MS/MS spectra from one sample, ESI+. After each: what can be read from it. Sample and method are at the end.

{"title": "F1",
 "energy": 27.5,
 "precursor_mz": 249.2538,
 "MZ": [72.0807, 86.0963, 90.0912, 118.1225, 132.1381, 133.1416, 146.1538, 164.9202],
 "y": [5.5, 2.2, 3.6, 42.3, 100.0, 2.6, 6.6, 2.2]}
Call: Low-mass fragments fit 146.1538 C8H20NO+, 132.1381 C7H18NO+, 118.1225 C6H16NO+. No formula scored well. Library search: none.

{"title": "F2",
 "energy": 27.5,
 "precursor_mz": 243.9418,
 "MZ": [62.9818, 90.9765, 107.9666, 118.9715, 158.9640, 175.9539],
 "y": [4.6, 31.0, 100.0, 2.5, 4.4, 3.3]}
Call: Likely inorganic or metal-containing ion. Confidence 0.80.

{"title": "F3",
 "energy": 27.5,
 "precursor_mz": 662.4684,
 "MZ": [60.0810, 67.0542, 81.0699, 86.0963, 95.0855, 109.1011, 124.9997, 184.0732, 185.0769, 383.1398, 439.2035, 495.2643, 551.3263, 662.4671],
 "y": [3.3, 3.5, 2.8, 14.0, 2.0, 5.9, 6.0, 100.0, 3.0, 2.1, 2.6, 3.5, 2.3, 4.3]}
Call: Low-mass fragments fit 109.1011 C8H13+, 86.0963 C5H12N+. No formula scored well. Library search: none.

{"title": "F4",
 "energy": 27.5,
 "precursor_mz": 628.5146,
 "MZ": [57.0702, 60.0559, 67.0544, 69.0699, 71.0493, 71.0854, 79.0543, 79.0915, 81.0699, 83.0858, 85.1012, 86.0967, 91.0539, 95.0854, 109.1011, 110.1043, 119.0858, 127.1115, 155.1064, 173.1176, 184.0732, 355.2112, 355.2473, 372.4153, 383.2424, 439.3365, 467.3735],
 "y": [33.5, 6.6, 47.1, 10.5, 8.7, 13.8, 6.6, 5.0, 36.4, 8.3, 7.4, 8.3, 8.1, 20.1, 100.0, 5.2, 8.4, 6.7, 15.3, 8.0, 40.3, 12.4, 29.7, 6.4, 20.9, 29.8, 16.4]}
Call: Low-mass fragments fit 155.1064 C9H15O2+, 127.1115 C8H15O+, 119.0858 C9H11+, 109.1011 C8H13+, 95.0854 C7H11+, 91.0539 C7H7+, 86.0967 C5H12N+, 85.1012 C6H13+, 83.0858 C6H11+, 81.0699 C6H9+, 79.0543 C6H7+, 71.0854 C5H11+, 71.0493 C4H7O+, 69.0699 C5H9+, 67.0544 C5H7+, 57.0702 C4H9+. No formula scored well. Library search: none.

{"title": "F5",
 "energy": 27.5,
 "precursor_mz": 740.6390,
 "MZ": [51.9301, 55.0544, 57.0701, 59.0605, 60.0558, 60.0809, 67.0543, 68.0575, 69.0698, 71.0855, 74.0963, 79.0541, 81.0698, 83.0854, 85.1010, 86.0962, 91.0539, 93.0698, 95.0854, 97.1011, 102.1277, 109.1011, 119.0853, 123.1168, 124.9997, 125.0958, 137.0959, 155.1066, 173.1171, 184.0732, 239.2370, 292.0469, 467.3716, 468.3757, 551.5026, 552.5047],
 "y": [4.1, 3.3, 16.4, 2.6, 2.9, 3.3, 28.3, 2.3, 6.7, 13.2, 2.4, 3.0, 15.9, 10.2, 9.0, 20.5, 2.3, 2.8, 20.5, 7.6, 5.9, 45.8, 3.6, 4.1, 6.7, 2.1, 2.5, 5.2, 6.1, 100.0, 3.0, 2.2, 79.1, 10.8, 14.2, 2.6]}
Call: Low-mass fragments fit 173.1171 C9H17O3+, 155.1066 C9H15O2+, 109.1011 C8H13+, 102.1277 C6H16N+, 97.1011 C7H13+, 95.0854 C7H11+, 86.0962 C5H12N+, 85.1010 C6H13+, 83.0854 C6H11+, 81.0698 C6H9+, 71.0855 C5H11+, 69.0698 C5H9+, 67.0543 C5H7+, 57.0701 C4H9+. No formula scored well. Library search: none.

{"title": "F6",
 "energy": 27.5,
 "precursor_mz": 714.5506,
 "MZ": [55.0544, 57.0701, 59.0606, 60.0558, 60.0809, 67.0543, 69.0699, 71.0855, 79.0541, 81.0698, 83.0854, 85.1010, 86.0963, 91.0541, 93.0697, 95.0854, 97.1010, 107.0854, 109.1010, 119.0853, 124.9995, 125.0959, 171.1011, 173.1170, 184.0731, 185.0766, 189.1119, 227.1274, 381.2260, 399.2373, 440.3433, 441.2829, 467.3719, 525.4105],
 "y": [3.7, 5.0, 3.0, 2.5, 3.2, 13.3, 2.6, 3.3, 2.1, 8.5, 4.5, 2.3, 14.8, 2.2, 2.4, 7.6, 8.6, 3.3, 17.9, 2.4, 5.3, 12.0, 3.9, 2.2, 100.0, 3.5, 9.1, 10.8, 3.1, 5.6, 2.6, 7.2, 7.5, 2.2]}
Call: Low-mass fragments fit 125.0959 C8H13O+, 109.1010 C8H13+, 97.1010 C7H13+, 95.0854 C7H11+, 86.0963 C5H12N+, 81.0698 C6H9+, 67.0543 C5H7+, 57.0701 C4H9+. No formula scored well. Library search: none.

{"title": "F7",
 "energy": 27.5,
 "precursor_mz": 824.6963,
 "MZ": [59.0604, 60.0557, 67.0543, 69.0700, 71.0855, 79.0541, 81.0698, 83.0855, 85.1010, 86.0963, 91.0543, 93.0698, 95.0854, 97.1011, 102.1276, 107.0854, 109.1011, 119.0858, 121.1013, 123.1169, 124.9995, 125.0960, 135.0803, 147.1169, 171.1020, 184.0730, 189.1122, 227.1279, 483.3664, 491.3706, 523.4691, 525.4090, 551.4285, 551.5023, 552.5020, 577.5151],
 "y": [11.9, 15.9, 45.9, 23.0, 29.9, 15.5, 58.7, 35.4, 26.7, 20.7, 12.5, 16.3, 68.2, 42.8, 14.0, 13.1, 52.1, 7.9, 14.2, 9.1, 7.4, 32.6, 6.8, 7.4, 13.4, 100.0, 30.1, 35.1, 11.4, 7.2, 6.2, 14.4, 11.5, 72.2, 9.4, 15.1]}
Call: Low-mass fragments fit 147.1169 C11H15+, 135.0803 C9H11O+, 125.0960 C8H13O+, 119.0858 C9H11+, 109.1011 C8H13+, 107.0854 C8H11+, 102.1276 C6H16N+, 97.1011 C7H13+, 95.0854 C7H11+, 93.0698 C7H9+, 91.0543 C7H7+, 86.0963 C5H12N+, 85.1010 C6H13+, 83.0855 C6H11+, 81.0698 C6H9+, 79.0541 C6H7+, 71.0855 C5H11+, 69.0700 C5H9+, 67.0543 C5H7+, 59.0604 C2H7N2+. No formula scored well. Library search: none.
